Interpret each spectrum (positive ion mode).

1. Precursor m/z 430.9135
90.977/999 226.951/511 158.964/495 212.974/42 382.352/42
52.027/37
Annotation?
Probably not a sample metabolite as such: salt cluster ion, C6H6O12Na7+. Confidence 0.84. RT 9.1 min.

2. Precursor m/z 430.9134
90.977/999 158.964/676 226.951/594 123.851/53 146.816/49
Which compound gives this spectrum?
Probably not a sample metabolite as such: salt cluster ion, C6H6O12Na7+. Confidence 0.84. RT 10.9 min.

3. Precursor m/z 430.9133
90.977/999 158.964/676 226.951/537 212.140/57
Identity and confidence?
Probably not a sample metabolite as such: salt cluster ion, C6H6O12Na7+. Confidence 0.84. RT 11.3 min.

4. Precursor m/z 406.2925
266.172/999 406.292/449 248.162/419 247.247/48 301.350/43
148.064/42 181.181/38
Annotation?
Ion formula probably C22H41NNaO4+. Confidence 0.89. RT 8.2 min.
Peak formulas, by exact mass: 248.162 = C13H23NNaO2+; 266.172 = C13H25NNaO3+; 406.292 = precursor

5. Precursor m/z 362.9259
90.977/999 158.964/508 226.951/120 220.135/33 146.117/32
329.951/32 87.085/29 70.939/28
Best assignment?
Probably not a sample metabolite as such: salt cluster ion, C5H5O10Na6+. Confidence 0.94. RT 8.5 min.

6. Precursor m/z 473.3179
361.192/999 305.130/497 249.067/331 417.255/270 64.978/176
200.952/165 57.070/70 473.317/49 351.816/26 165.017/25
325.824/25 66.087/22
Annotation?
Likely formula C29H45O3P ([M+H]+, ion C29H46O3P+). Likely class: Benzene and substituted derivatives. Confidence 0.90. RT 9.1 min.
Peak formulas, by exact mass: 57.070 = C4H9+; 249.067 = C13H14O3P+; 305.130 = C17H22O3P+; 361.192 = C21H30O3P+; 417.255 = C25H38O3P+ loss of C4H8; 473.317 = precursor
Ranked candidates for C29H45O3P [M+H]+: CC(C)(C)c1ccc(OP(C)(=O)Oc2ccc(C(C)(C)C)cc2C(C)(C)C)c(C(C)(C)C)c1, p=0.25; bis(2,4-ditert-butylphenyl) methyl phosphite, COP(Oc1ccc(C(C)(C)C)cc1C(C)(C)C)Oc1ccc(C(C)(C)C)cc1C(C)(C)C, p=0.14; Cc1cc(C(C)(C)C)c(OP(O)Oc2ccc(C(C)(C)C)cc2C(C)(C)C)c(C(C)(C)C)c1, p=0.11; none of these, p=0.50

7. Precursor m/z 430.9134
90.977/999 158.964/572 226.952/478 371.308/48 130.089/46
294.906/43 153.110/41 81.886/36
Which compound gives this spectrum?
Probably not a sample metabolite as such: salt cluster ion, C6H6O12Na7+. Confidence 0.84. RT 10.5 min.

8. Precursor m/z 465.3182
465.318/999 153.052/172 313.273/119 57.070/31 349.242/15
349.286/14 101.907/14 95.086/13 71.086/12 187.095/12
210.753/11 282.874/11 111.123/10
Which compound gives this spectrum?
Ion formula probably C25H46NaO6+. This ion alone may not settle the call. Confidence 0.79. RT 8.4 min.
Peak formulas, by exact mass: 57.070 = C4H9+; 71.086 = C5H11+; 95.086 = C7H11+; 153.052 = C6H10NaO3+; 313.273 = C19H37O3+; 465.318 = precursor

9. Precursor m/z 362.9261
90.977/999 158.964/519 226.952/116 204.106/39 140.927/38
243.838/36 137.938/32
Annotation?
Probably not a sample metabolite as such: salt cluster ion, C5H5O10Na6+. Confidence 0.94. RT 10.3 min.

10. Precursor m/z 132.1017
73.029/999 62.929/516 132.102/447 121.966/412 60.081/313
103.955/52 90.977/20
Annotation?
Likely formula C6H14NO2 ([M]+, ion C6H14NO2+). Likely class: Organonitrogen compounds. Confidence 0.80. RT 11.7 min.
Peak formulas, by exact mass: 60.081 = C3H10N+ loss of C3H4O2; 73.029 = C3H5O2+ loss of C3H9N; 132.102 = precursor
Ranked candidates: 2-formyloxyethyl(trimethyl)azanium, C[N+](C)(C)CCOC=O as [M]+, p=0.44; Beta-alanine betaine, C[N+](C)(C)CCC(=O)[O-] as [M+H]+, p=0.11; none of these, p=0.45

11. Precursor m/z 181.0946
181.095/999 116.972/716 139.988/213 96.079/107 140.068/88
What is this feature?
Ion formula probably C7H14N2NaO2+. RT 9.2 min.

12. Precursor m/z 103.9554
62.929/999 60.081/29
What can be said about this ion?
Reads as inorganic or metal-containing ion. A better scan would help confirm this. Confidence 0.78. RT 11.8 min.

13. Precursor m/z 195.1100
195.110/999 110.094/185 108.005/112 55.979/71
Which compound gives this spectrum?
Ion formula probably C8H16N2NaO2+. Confidence 0.70. RT 11.7 min.
Peak formulas, by exact mass: 108.005 = C3H3NNaO2+ loss of C5H13N; 110.094 = C5H13NNa+ loss of C3H3NO2; 195.110 = precursor

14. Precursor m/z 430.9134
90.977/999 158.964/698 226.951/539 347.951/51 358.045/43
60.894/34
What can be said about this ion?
Probably not a sample metabolite as such: salt cluster ion, C6H6O12Na7+. Confidence 0.84. RT 10.2 min.

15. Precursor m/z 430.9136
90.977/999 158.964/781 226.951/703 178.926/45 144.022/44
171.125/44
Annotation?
Probably not a sample metabolite as such: salt cluster ion, C6H6O12Na7+. Confidence 0.84. RT 8.7 min.

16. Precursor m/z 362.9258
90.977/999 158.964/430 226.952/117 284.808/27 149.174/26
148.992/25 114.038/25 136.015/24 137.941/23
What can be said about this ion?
Probably not a sample metabolite as such: salt cluster ion, C5H5O10Na6+. Confidence 0.94. RT 11.7 min.

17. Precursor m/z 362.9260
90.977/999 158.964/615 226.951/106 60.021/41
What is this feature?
Probably not a sample metabolite as such: salt cluster ion, C5H5O10Na6+. Confidence 0.94. RT 11.0 min.

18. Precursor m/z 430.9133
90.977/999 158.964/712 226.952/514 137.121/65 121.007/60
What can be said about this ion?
Probably not a sample metabolite as such: salt cluster ion, C6H6O12Na7+. Confidence 0.84. RT 9.4 min.

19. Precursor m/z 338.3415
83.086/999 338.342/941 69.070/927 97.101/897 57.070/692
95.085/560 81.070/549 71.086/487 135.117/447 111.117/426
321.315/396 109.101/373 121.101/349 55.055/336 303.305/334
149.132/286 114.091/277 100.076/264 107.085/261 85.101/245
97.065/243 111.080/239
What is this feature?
Likely formula C22H43NO ([M+H]+, ion C22H44NO+). Likely class: Fatty Acyls. Confidence 0.95. RT 9.1 min.
Peak formulas, by exact mass: 55.055 = C4H7+; 57.070 = C4H9+; 69.070 = C5H9+; 71.086 = C5H11+; 81.070 = C6H9+; 83.086 = C6H11+; 85.101 = C6H13+; 95.085 = C7H11+; 97.065 = C6H9O+; 97.101 = C7H13+; 100.076 = C5H10NO+; 107.085 = C8H11+; 109.101 = C8H13+; 111.080 = C7H11O+; 111.117 = C8H15+; 114.091 = C6H12NO+; 121.101 = C9H13+; 135.117 = C10H15+; 149.132 = C11H17+; 303.305 = C22H39+ loss of H2O + NH3; 321.315 = C22H41O+ loss of NH3; 338.342 = precursor

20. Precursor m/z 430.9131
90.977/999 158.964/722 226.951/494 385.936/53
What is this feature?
Probably not a sample metabolite as such: salt cluster ion, C6H6O12Na7+. Confidence 0.84. RT 11.7 min.

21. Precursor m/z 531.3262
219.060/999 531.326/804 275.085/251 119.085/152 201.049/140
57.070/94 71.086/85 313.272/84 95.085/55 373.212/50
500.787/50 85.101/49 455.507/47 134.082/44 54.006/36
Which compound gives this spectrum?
Low-mass fragments fit 119.085 C9H11+, 95.085 C7H11+, 71.086 C5H11+. RT 8.3 min.

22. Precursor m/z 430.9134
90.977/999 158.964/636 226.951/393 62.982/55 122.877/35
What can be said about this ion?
Probably not a sample metabolite as such: salt cluster ion, C6H6O12Na7+. Confidence 0.84. RT 8.3 min.

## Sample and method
Source given for the study: environmental samples
MS platform: Q Exactive
Study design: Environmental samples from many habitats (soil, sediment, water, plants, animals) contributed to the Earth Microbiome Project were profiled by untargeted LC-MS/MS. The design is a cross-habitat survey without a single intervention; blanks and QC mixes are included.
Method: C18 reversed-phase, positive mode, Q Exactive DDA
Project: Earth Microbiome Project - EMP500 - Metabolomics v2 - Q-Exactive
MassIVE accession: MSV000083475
